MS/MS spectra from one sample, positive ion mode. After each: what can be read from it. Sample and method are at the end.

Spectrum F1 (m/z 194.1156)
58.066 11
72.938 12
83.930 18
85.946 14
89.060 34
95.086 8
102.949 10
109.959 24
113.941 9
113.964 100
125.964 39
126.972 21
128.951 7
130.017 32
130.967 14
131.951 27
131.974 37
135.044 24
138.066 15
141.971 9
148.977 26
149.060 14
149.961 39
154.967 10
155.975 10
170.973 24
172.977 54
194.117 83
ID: Reads as inorganic or metal-containing ion. A better scan would help confirm this. (p = 0.78). Eluted at 0.7 min.

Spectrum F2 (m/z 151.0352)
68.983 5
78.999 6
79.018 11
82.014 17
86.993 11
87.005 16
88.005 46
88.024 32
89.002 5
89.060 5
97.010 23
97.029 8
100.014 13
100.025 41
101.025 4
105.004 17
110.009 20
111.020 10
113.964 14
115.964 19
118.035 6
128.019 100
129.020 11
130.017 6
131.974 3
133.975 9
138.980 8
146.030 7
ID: Unassigned. Eluted at 0.7 min.

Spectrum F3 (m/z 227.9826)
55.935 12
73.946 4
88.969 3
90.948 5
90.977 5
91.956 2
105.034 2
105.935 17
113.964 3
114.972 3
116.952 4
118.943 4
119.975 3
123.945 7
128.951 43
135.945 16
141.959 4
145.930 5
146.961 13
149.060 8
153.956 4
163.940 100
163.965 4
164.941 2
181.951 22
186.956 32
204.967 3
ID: Reads as inorganic or metal-containing ion. (p = 0.80). Eluted at 0.7 min.

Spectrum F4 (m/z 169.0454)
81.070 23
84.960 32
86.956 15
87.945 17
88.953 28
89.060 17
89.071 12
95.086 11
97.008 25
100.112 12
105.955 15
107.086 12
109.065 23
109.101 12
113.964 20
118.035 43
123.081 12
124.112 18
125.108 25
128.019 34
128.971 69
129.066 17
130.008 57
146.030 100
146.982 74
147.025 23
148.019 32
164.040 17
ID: Unknown. Eluted at 0.7 min.

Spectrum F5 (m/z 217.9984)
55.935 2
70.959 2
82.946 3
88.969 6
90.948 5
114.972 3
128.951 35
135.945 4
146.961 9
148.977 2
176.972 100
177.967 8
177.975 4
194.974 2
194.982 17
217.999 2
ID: Reads as inorganic or metal-containing ion. (p = 0.80). Eluted at 0.7 min.

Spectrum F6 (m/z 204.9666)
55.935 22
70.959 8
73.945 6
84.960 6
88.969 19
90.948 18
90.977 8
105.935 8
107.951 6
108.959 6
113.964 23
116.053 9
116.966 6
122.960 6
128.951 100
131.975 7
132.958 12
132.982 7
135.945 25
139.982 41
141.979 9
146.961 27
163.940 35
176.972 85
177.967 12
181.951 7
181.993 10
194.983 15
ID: Reads as inorganic or metal-containing ion. (p = 0.80). Eluted at 0.7 min.

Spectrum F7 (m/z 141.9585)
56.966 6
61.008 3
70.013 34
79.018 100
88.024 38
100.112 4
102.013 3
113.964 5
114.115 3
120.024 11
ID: Likely iron adduct ion: FeC3H4NO2+. A better scan would help confirm this. (p = 0.95). Eluted at 0.7 min.

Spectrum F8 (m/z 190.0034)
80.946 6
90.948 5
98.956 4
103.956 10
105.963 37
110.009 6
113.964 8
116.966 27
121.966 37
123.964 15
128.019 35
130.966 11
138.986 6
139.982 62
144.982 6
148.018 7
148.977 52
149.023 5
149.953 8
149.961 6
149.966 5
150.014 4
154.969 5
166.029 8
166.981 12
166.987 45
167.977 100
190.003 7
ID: Reads as inorganic or metal-containing ion. (p = 0.80). Eluted at 0.8 min.

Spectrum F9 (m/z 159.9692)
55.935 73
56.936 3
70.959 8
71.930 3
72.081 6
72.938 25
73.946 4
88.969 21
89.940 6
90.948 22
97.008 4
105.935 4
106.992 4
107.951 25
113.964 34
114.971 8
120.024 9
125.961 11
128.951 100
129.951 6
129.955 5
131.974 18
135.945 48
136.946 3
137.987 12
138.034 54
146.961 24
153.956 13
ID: Reads as inorganic or metal-containing ion. (p = 0.80). Eluted at 0.8 min.

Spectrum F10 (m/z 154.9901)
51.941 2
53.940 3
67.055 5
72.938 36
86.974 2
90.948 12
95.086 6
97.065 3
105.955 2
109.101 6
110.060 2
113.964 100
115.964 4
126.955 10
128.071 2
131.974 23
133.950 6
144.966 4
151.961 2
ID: Reads as inorganic or metal-containing ion. (p = 0.80). Eluted at 0.8 min.

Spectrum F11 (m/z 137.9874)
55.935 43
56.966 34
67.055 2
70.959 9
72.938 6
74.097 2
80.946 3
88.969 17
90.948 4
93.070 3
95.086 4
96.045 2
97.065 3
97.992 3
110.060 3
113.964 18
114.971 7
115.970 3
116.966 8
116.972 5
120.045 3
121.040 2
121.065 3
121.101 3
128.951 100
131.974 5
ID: Reads as inorganic or metal-containing ion. (p = 0.80). Eluted at 0.8 min.

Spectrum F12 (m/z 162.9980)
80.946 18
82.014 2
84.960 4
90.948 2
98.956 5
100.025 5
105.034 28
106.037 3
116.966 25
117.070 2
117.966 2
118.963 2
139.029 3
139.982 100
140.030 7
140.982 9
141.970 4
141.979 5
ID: Reads as inorganic or metal-containing ion. (p = 0.80). Eluted at 0.9 min.

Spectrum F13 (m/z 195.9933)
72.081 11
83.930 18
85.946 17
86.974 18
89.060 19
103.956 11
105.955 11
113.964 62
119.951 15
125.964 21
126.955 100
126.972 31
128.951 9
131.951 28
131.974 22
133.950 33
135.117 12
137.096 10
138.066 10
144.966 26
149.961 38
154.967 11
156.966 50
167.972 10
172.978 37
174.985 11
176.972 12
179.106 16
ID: Reads as inorganic or metal-containing ion. (p = 0.80). Eluted at 0.9 min.

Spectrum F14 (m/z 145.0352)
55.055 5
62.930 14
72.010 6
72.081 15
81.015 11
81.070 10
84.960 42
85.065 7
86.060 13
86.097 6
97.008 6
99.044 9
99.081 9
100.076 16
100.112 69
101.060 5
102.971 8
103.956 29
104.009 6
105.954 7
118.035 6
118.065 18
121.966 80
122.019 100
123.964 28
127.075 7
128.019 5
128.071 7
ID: Not annotated. Eluted at 0.9 min.

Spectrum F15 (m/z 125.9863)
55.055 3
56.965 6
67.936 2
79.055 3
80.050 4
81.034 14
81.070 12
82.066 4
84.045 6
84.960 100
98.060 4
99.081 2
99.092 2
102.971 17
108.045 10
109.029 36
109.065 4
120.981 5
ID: Reads as inorganic or metal-containing ion. (p = 0.80). Eluted at 0.9 min.

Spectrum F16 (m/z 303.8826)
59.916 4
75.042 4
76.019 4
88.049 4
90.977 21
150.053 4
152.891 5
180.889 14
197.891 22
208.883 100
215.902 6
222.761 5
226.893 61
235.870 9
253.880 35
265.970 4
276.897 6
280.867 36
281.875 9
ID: Reads as inorganic or metal-containing ion. (p = 0.80). Eluted at 1.0 min.

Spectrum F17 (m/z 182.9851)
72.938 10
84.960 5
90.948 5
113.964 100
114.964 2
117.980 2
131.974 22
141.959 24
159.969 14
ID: Reads as inorganic or metal-containing ion. (p = 0.80). Eluted at 1.0 min.

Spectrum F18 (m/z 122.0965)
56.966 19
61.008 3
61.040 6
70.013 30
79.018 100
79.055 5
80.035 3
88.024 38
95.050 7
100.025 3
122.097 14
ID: Ion formula C8H12N+; adduct and structure open. A better scan would help confirm this. Some main peaks are unassigned, so the spectrum may be mixed. Eluted at 1.0 min.

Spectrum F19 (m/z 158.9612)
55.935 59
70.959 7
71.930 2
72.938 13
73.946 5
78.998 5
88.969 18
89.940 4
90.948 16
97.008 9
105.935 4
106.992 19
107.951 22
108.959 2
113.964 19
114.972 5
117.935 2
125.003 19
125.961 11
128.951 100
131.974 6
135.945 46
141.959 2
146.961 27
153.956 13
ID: Reads as inorganic or metal-containing ion. (p = 0.80). Eluted at 1.0 min.

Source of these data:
Instrument: Q Exactive
Study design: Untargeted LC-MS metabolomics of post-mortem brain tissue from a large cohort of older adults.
This injection: run type: blank
Study: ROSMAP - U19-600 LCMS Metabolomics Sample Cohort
